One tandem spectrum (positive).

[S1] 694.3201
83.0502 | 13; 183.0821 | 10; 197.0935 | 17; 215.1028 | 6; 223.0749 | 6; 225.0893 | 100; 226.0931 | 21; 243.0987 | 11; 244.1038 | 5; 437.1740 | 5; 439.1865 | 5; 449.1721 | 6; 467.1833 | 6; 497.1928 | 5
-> Ion formula probably C38H48NO11+. RT 30.6 min.
Peak formulas, by exact mass: m/z 197.0935 C14H13O+; m/z 223.0749 C15H11O2+; m/z 243.0987 C15H15O3+; m/z 439.1865 C29H27O4+

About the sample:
Source: Sarcandra hainanensis
Mass spectrometer: 6520B Q-TOF LC/MS
Sample: material: plant extract
Study: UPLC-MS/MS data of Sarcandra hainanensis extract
